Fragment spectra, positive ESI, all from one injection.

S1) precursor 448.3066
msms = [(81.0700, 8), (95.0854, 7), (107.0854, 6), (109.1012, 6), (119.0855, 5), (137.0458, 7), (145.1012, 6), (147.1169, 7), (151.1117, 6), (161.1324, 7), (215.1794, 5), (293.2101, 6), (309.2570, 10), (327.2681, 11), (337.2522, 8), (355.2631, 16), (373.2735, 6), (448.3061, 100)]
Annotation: Likely formula C26H41NO5 ([M+H]+, ion C26H42NO5+). Likely class: Steroids and steroid derivatives. Estimated probability 0.86. tR 275 s.
Fragment ions: m/z 448.3061 C26H42NO5+ (precursor) | m/z 373.2735 C24H37O3+ | m/z 355.2631 C24H35O2+ | m/z 337.2522 C24H33O+ | m/z 327.2681 C23H35O+ | m/z 309.2570 C23H33+ | m/z 293.2101 C18H29O3+ | m/z 215.1794 C16H23+ | m/z 161.1324 C12H17+ | m/z 151.1117 C10H15O+ | m/z 147.1169 C11H15+ | m/z 145.1012 C11H13+ | m/z 119.0855 C9H11+ | m/z 109.1012 C8H13+ | m/z 107.0854 C8H11+ | m/z 95.0854 C7H11+ | m/z 81.0700 C6H9+
Candidates for C26H41NO5 [M+H]+, with the chance of each: CC(CCC(=O)NCC(=O)O)C1CCC2C3CCC4CC(O)CCC4(C)C3CC(=O)C12C (in silico), p=12% | none of these, p=88%

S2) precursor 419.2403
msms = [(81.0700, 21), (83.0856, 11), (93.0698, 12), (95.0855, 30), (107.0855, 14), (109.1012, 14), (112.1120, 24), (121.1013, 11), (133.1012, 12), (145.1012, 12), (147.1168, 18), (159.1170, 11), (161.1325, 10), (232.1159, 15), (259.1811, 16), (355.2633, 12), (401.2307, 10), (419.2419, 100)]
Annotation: Losses from the precursor: H2O to 401.2307. Small ions: 161.1325 C12H17+, 159.1170 C12H15+, 147.1168 C11H15+, 145.1012 C11H13+, 112.1120 C7H14N+, 109.1012 C8H13+, 107.0855 C8H11+, 95.0855 C7H11+, 93.0698 C7H9+, 83.0856 C6H11+, 81.0700 C6H9+. Tentative formulas, best first: C19H35N2O8+ (90% of fragment height). tR 273 s.

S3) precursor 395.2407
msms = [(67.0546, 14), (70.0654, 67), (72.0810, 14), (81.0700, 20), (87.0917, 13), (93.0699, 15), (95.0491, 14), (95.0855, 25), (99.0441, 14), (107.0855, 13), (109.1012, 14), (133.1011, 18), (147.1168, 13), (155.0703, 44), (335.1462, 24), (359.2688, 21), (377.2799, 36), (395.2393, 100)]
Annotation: Small ions: 147.1168 C11H15+, 109.1012 C8H13+, 107.0855 C8H11+, 95.0855 C7H11+, 93.0699 C7H9+, 87.0917 C4H11N2+, 81.0700 C6H9+, 72.0810 C4H10N+, 70.0654 C4H8N+, 67.0546 C5H7+. tR 277 s.

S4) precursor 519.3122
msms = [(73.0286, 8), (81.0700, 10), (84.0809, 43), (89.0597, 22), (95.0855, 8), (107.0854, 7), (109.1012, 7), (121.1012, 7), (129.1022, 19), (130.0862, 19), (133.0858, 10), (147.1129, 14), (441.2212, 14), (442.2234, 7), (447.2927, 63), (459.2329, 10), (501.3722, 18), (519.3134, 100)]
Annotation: Small ions: 147.1129 C6H15N2O2+, 109.1012 C8H13+, 107.0854 C8H11+, 95.0855 C7H11+, 89.0597 C4H9O2+, 84.0809 C5H10N+, 81.0700 C6H9+, 73.0286 C3H5O2+. tR 277 s.

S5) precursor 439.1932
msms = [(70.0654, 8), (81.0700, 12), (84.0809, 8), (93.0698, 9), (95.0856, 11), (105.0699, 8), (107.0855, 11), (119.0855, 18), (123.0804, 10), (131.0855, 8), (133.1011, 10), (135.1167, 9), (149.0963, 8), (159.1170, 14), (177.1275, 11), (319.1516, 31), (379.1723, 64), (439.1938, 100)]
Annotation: Losses from the precursor: C2H4O2 to 379.1723. Small ions: 159.1170 C12H15+, 149.0963 C10H13O+, 135.1167 C10H15+, 131.0855 C10H11+, 119.0855 C9H11+, 107.0855 C8H11+, 105.0699 C8H9+, 95.0856 C7H11+, 93.0698 C7H9+, 84.0809 C5H10N+, 81.0700 C6H9+, 70.0654 C4H8N+. Tentative formulas, best first: C17H31N2O11+ (100% of fragment height). tR 274 s.

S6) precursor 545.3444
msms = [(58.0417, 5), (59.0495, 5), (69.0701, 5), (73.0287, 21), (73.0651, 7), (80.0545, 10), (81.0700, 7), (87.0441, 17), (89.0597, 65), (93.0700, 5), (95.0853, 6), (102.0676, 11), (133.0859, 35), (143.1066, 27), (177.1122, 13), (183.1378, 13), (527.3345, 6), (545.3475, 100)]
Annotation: Ion formula probably C32H49O7+. Another ion of the same compound would help confirm this. Estimated probability 0.56. tR 274 s.
Fragment ions: m/z 545.3475 C32H49O7+ (precursor) | m/z 527.3345 C32H47O6+ | m/z 183.1378 C11H19O2+ | m/z 143.1066 C8H15O2+ | m/z 95.0853 C7H11+ | m/z 93.0700 C7H9+ | m/z 87.0441 C4H7O2+ | m/z 81.0700 C6H9+ | m/z 73.0651 C4H9O+ | m/z 73.0287 C3H5O2+ | m/z 69.0701 C5H9+ | m/z 59.0495 C3H7O+

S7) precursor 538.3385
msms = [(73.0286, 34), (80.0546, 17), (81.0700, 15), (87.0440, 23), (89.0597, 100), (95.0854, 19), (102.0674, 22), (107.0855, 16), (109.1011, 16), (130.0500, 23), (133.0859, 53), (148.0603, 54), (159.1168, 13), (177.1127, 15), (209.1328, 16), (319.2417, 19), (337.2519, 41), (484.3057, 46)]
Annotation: [M+H]+ of C29H47NO8; probably Glu-CA, CC(CCC(=O)NC(CCC(=O)O)C(=O)O)C1CCC2C3C(O)CC4CC(O)CCC4(C)C3CC(O)C12C or a near isomer. Likely class: Steroids and steroid derivatives. Estimated probability 0.87. tR 267 s.
Fragment ions: m/z 484.3057 C29H42NO5+ | m/z 209.1328 C16H17+ | m/z 159.1168 C12H15+ | m/z 148.0603 C5H10NO4+ | m/z 130.0500 C5H8NO3+ | m/z 109.1011 C8H13+ | m/z 107.0855 C8H11+ | m/z 95.0854 C7H11+ | m/z 87.0440 C4H7O2+ | m/z 81.0700 C6H9+ | m/z 73.0286 C3H5O2+
Candidates for C29H47NO8 [M+H]+, with the chance of each: Glu-CA, CC(CCC(=O)NC(CCC(=O)O)C(=O)O)C1CCC2C3C(O)CC4CC(O)CCC4(C)C3CC(O)C12C, p=21% | none of these, p=79%

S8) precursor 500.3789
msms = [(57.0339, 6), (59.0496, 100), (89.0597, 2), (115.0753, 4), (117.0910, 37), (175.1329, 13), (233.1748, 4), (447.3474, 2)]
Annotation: [M+NH4]+ of C24H50O9, probably PPG (8), CC(O)COC(C)COC(C)COC(C)COC(C)COC(C)COC(C)COC(C)CO. Estimated probability 0.72. tR 274 s.
Fragment ions: m/z 233.1748 C12H25O4+ | m/z 175.1329 C9H19O3+ | m/z 117.0910 C6H13O2+ | m/z 59.0496 C3H7O+ | m/z 57.0339 C3H5O+
Candidates for C24H50O9 [M+NH4]+, with the chance of each: PPG (8), CC(O)COC(C)COC(C)COC(C)COC(C)COC(C)COC(C)COC(C)CO, p=72% | CC(O)COC(C)COC(C)COC(C)COCC(C)OCC(C)OCC(C)OCC(C)O, p=6% | none of these, p=22%

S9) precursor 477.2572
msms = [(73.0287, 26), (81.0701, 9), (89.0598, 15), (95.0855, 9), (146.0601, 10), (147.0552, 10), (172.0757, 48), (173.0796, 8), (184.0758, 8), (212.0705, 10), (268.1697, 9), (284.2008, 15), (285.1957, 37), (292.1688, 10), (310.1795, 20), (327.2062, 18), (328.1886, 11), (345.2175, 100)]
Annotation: Likely formula C25H36N2O7 ([M+H]+, ion C25H37N2O7+). Estimated probability 0.83. tR 269 s.
Fragment ions: m/z 345.2175 C20H29N2O3+ | m/z 328.1886 C17H28O6+• | m/z 327.2062 C20H27N2O2+ | m/z 310.1795 C20H24NO2+ | m/z 285.1957 C18H25N2O+ | m/z 284.2008 C19H26NO+ | m/z 268.1697 C18H22NO+ | m/z 212.0705 C13H10NO2+ | m/z 184.0758 C12H10NO+ | m/z 172.0757 C11H10NO+ | m/z 147.0552 C8H7N2O+ | m/z 146.0601 C9H8NO+ | m/z 95.0855 C7H11+ | m/z 81.0701 C6H9+ | m/z 73.0287 C3H5O2+

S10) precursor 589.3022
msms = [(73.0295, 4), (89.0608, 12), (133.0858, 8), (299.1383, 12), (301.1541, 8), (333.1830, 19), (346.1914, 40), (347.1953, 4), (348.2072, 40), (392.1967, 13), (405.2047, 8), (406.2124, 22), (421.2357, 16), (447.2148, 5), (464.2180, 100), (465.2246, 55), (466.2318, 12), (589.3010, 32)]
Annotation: Likely formula C33H40N4O6 ([M+H]+, ion C33H41N4O6+). Likely class: Tetrapyrroles and derivatives. Estimated probability 0.75. tR 273 s.
Fragment ions: m/z 589.3010 C33H41N4O6+ (precursor) | m/z 466.2318 C26H32N3O5+ | m/z 465.2246 C28H33O6+ | m/z 464.2180 C26H30N3O5+ | m/z 447.2148 C28H31O5+ | m/z 406.2124 C24H28N3O3+ | m/z 392.1967 C23H26N3O3+ | m/z 348.2072 C22H26N3O+ | m/z 346.1914 C22H24N3O+ | m/z 301.1541 C17H21N2O3+ | m/z 299.1383 C17H19N2O3+
Candidates for C33H40N4O6 [M+H]+, with the chance of each: CC=C1C(=CC2=NC(=Cc3[nH]c(CC4NC(=O)C(CC)=C4C)c(C)c3CCC(=O)O)C(CCC(=O)O)=C2C)NC(=O)C1C (in silico), p=10% | none of these, p=90%

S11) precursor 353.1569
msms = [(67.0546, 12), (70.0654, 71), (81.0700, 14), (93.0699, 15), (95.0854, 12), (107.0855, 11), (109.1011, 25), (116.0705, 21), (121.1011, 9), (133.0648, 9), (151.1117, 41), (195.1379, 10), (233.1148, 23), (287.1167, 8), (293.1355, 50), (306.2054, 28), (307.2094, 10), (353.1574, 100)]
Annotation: Losses from the precursor: C2H4O2 to 293.1355. Small ions: 116.0705 C5H10NO2+, 109.1011 C8H13+, 107.0855 C8H11+, 95.0854 C7H11+, 93.0699 C7H9+, 81.0700 C6H9+, 70.0654 C4H8N+, 67.0546 C5H7+. tR 271 s.

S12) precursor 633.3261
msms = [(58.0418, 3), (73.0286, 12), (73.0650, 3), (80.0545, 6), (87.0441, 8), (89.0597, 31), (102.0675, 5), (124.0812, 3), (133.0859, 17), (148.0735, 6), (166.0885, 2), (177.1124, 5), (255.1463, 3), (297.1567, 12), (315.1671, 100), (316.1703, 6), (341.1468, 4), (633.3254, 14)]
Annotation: Likely formula C33H46N4O7 ([M+Na]+, ion C33H46N4NaO7+). Another ion of the same compound would help confirm this. Estimated probability 0.76. tR 273 s.
Fragment ions: m/z 633.3254 C33H46N4NaO7+ (precursor) | m/z 148.0735 C7H11NNaO+ | m/z 87.0441 C4H7O2+ | m/z 73.0286 C3H5O2+

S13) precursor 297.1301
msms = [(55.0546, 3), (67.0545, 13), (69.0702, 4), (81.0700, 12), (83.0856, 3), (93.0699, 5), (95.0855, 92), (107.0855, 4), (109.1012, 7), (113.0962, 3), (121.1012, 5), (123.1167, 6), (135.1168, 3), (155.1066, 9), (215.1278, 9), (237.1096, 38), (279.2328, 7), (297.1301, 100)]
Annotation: Likely formula C13H22O6 ([M+Na]+, ion C13H22NaO6+). Estimated probability 0.84. tR 270 s.
Fragment ions: m/z 297.1301 C13H22NaO6+ (precursor) | m/z 237.1096 C11H18NaO4+ | m/z 215.1278 C11H19O4+ | m/z 155.1066 C9H15O2+ | m/z 123.1167 C9H15+ | m/z 109.1012 C8H13+ | m/z 95.0855 C7H11+ | m/z 93.0699 C7H9+ | m/z 81.0700 C6H9+ | m/z 69.0702 C5H9+ | m/z 67.0545 C5H7+
Candidates for C13H22O6 [M+Na]+, with the chance of each: (3,5-diacetyloxy-2,4-dimethylpentyl) acetate, CC(=O)OCC(C)C(OC(C)=O)C(C)COC(C)=O, p=5% | 2,2-bis(acetyloxymethyl)pentyl acetate, CCCC(COC(C)=O)(COC(C)=O)COC(C)=O, p=5% | 4,7-diacetyloxyheptyl acetate, CC(=O)OCCCC(CCCOC(C)=O)OC(C)=O, p=4% | none of these, p=86%

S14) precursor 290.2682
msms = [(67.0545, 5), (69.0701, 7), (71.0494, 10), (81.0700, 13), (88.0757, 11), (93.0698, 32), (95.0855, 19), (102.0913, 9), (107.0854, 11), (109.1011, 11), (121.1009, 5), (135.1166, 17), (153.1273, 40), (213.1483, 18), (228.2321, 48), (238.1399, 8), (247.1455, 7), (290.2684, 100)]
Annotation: Tentatively 2-[decyl-[2-(2-hydroxyethoxy)ethyl]amino]ethanol, CCCCCCCCCCN(CCO)CCOCCO or a related isomer (C16H35NO3, [M+H]+). Estimated probability 0.66. tR 271 s.
Fragment ions: m/z 290.2684 C16H36NO3+ (precursor) | m/z 228.2321 C14H30NO+ | m/z 153.1273 C10H17O+ | m/z 135.1166 C10H15+ | m/z 109.1011 C8H13+ | m/z 107.0854 C8H11+ | m/z 102.0913 C5H12NO+ | m/z 95.0855 C7H11+ | m/z 93.0698 C7H9+ | m/z 88.0757 C4H10NO+ | m/z 81.0700 C6H9+ | m/z 71.0494 C4H7O+ | m/z 69.0701 C5H9+ | m/z 67.0545 C5H7+
Candidates for C16H35NO3 [M+H]+, with the chance of each: 2-[decyl-[2-(2-hydroxyethoxy)ethyl]amino]ethanol, CCCCCCCCCCN(CCO)CCOCCO, p=66% | none of these, p=34%

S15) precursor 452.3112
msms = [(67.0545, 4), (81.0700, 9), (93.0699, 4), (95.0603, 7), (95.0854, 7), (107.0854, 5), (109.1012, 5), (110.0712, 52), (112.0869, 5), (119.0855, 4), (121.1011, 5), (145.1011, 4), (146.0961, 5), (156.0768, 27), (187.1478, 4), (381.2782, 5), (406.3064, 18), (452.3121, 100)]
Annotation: Likely formula C24H41N3O5 ([M+H]+, ion C24H42N3O5+). Estimated probability 0.79. tR 268 s.
Fragment ions: m/z 452.3121 C24H42N3O5+ (precursor) | m/z 406.3064 C23H40N3O3+ | m/z 187.1478 C14H19+ | m/z 156.0768 C6H10N3O2+ | m/z 146.0961 C10H12N+ | m/z 145.1011 C11H13+ | m/z 119.0855 C9H11+ | m/z 112.0869 C5H10N3+ | m/z 110.0712 C5H8N3+ | m/z 109.1012 C8H13+ | m/z 107.0854 C8H11+ | m/z 95.0854 C7H11+ | m/z 95.0603 C5H7N2+ | m/z 93.0699 C7H9+ | m/z 81.0700 C6H9+ | m/z 67.0545 C5H7+
Candidates for C24H41N3O5 [M+H]+, with the chance of each: O=C(O)CCCCCCCCCCCCCCCCC(=O)NC(Cc1cnc[nH]1)C(=O)O (in silico), p=11% | none of these, p=89%

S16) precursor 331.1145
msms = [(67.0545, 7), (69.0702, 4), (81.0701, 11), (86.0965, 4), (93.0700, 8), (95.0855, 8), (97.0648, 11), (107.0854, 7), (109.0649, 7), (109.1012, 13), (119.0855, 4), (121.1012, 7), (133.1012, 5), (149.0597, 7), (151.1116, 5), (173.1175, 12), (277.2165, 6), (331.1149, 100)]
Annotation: Small ions: 173.1175 C9H17O3+, 119.0855 C9H11+, 109.1012 C8H13+, 107.0854 C8H11+, 95.0855 C7H11+, 93.0700 C7H9+, 86.0965 C5H12N+, 81.0701 C6H9+, 69.0702 C5H9+, 67.0545 C5H7+. Tentative formulas, best first: C13H19N2O8+ (95% of fragment height). tR 268 s.

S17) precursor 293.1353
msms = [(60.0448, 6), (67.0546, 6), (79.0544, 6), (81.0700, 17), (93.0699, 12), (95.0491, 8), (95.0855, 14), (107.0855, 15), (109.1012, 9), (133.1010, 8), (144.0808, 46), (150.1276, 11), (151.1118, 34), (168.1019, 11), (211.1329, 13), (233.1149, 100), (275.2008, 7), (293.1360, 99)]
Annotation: Ion formula probably C14H22NaO5+. Estimated probability 0.69. tR 263 s.
Fragment ions: m/z 293.1360 C14H22NaO5+ (precursor) | m/z 233.1149 C12H18NaO3+ | m/z 211.1329 C12H19O3+ | m/z 151.1118 C10H15O+ | m/z 109.1012 C8H13+ | m/z 107.0855 C8H11+ | m/z 95.0855 C7H11+ | m/z 95.0491 C6H7O+ | m/z 93.0699 C7H9+ | m/z 81.0700 C6H9+ | m/z 79.0544 C6H7+ | m/z 67.0546 C5H7+

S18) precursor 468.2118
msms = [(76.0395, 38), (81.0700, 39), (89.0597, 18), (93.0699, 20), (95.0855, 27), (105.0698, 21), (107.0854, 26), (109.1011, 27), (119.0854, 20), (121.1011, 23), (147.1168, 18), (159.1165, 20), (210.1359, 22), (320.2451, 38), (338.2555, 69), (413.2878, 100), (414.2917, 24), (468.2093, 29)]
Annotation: Likely formula C25H29N3O6 ([M+H]+, ion C25H30N3O6+). A better scan would help confirm this. Estimated probability 0.88. tR 270 s.
Fragment ions: m/z 468.2093 C25H30N3O6+ (precursor) | m/z 210.1359 C11H18N2O2+• | m/z 159.1165 C12H15+ | m/z 147.1168 C11H15+ | m/z 119.0854 C9H11+ | m/z 109.1011 C8H13+ | m/z 107.0854 C8H11+ | m/z 105.0698 C8H9+ | m/z 95.0855 C7H11+ | m/z 93.0699 C7H9+ | m/z 81.0700 C6H9+ | m/z 76.0395 C2H6NO2+

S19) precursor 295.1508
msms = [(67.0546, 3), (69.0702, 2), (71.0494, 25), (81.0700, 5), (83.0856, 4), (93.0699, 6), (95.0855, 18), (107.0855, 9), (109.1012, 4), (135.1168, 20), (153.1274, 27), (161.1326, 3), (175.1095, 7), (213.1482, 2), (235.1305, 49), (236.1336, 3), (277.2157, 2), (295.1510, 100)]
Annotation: Likely formula C14H24O5 ([M+Na]+, ion C14H24NaO5+). A better scan would help confirm this. Estimated probability 0.74. tR 272 s.
Fragment ions: m/z 295.1510 C14H24NaO5+ (precursor) | m/z 235.1305 C12H20NaO3+ | m/z 213.1482 C12H21O3+ | m/z 175.1095 C10H16NaO+ | m/z 161.1326 C12H17+ | m/z 153.1274 C10H17O+ | m/z 135.1168 C10H15+ | m/z 109.1012 C8H13+ | m/z 107.0855 C8H11+ | m/z 95.0855 C7H11+ | m/z 93.0699 C7H9+ | m/z 83.0856 C6H11+ | m/z 81.0700 C6H9+ | m/z 71.0494 C4H7O+ | m/z 69.0702 C5H9+ | m/z 67.0546 C5H7+

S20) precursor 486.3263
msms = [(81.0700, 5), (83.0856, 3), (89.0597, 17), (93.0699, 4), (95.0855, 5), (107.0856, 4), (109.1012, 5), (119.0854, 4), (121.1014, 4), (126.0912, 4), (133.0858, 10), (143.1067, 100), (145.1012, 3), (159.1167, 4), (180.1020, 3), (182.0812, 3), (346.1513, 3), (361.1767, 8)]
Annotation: [M+NH4]+ of C22H44O10; best candidate, uncertain: CCCCCC(=O)OCCOCCOCCOCCOCCOCCOCCOCCO. Estimated probability 0.50. tR 269 s.
Fragment ions: m/z 143.1067 C8H15O2+ | m/z 109.1012 C8H13+ | m/z 107.0856 C8H11+ | m/z 95.0855 C7H11+ | m/z 89.0597 C4H9O2+ | m/z 81.0700 C6H9+
Candidates for C22H44O10 [M+NH4]+, with the chance of each: CCCCCC(=O)OCCOCCOCCOCCOCCOCCOCCOCCO, p=50% | none of these, p=50%

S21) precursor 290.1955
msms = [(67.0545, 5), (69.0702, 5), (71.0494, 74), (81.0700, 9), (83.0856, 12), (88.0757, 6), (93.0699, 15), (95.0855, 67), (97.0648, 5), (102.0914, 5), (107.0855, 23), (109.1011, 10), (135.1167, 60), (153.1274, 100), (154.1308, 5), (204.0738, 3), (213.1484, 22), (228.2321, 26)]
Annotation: Likely formula C14H24O5 ([M+NH4]+, ion C14H28NO5+). Estimated probability 0.82. tR 274 s.
Fragment ions: m/z 213.1484 C12H21O3+ | m/z 153.1274 C10H17O+ | m/z 135.1167 C10H15+ | m/z 109.1011 C8H13+ | m/z 107.0855 C8H11+ | m/z 97.0648 C6H9O+ | m/z 95.0855 C7H11+ | m/z 93.0699 C7H9+ | m/z 83.0856 C6H11+ | m/z 81.0700 C6H9+ | m/z 71.0494 C4H7O+ | m/z 69.0702 C5H9+ | m/z 67.0545 C5H7+

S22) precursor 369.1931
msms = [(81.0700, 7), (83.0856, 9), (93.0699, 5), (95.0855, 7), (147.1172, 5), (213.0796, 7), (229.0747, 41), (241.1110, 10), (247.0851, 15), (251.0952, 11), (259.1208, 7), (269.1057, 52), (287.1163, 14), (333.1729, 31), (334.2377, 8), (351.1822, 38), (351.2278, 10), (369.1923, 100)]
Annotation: Losses from the precursor: H2O to 351.1822, 2 H2O to 333.1729. Small ions: 147.1172 C11H15+, 95.0855 C7H11+, 93.0699 C7H9+, 83.0856 C6H11+, 81.0700 C6H9+. Tentative formulas, best first: C18H30N2O4P+ (85% of fragment height). tR 264 s.

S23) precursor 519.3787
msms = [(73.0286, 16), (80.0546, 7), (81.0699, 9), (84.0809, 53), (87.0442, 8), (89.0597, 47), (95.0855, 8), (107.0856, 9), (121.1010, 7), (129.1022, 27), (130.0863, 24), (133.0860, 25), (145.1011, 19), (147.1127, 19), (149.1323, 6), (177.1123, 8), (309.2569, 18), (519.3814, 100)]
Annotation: Likely formula C30H50N2O5 ([M+H]+, ion C30H51N2O5+). Estimated probability 0.90. tR 263 s.
Fragment ions: m/z 519.3814 C30H51N2O5+ (precursor) | m/z 309.2569 C23H33+ | m/z 149.1323 C11H17+ | m/z 147.1127 C6H15N2O2+ | m/z 145.1011 C11H13+ | m/z 130.0863 C6H12NO2+ | m/z 129.1022 C6H13N2O+ | m/z 107.0856 C8H11+ | m/z 95.0855 C7H11+ | m/z 87.0442 C4H7O2+ | m/z 84.0809 C5H10N+ | m/z 81.0699 C6H9+ | m/z 73.0286 C3H5O2+
Candidates for C30H50N2O5 [M+H]+, with the chance of each: CC(CCC(=O)NC(CCCCN)C(=O)O)C1CCC2C3CCC4CC(O)CCC4(C)C3CC(=O)C12C (in silico), p=7% | CC(=CCC(=O)NC(CCCCN)C(=O)O)C1CCC2C3C(O)CC4CC(O)CCC4(C)C3CCC12C (in silico), p=4% | CC(CCC(=O)NC(CCCCN)C(=O)O)C12CCC3C4C(O)CC5CC(O)CCC5(C)C4CCC31C2, p=3% | none of these, p=86%

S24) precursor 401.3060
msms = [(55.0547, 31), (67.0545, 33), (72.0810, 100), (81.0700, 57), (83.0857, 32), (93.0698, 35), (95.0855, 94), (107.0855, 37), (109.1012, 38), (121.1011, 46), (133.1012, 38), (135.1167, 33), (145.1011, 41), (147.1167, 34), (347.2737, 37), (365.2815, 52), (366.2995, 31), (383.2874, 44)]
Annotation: Losses from the precursor: 3 H2O to 347.2737. Small ions: 147.1167 C11H15+, 145.1011 C11H13+, 135.1167 C10H15+, 109.1012 C8H13+, 107.0855 C8H11+, 95.0855 C7H11+, 93.0698 C7H9+, 83.0857 C6H11+, 81.0700 C6H9+, 72.0810 C4H10N+, 67.0545 C5H7+, 55.0547 C4H7+. tR 271 s.

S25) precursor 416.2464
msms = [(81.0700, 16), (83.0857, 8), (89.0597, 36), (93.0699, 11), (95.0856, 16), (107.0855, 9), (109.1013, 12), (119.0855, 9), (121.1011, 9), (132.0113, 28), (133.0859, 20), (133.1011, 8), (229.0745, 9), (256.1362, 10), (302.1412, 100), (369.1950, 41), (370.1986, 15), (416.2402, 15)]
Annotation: Ion formula probably C21H38NO5S+. A better scan would help confirm this. Estimated probability 0.70. tR 266 s.
Fragment ions: m/z 369.1950 C19H31NO4S+• | m/z 302.1412 C14H24NO4S+ | m/z 256.1362 C13H22NO2S+ | m/z 132.0113 C4H6NO2S+ | m/z 119.0855 C9H11+ | m/z 109.1013 C8H13+ | m/z 107.0855 C8H11+ | m/z 95.0856 C7H11+ | m/z 93.0699 C7H9+ | m/z 83.0857 C6H11+ | m/z 81.0700 C6H9+

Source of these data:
Organism: Homo sapiens
Acquired on: Q Exactive
Study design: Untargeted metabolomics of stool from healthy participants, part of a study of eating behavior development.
Material: stool
Method: C18 RP-UHPLC, Q Exactive, positive mode
Extract: ethanol-water (9:1)
Clinical group: healthy
Title: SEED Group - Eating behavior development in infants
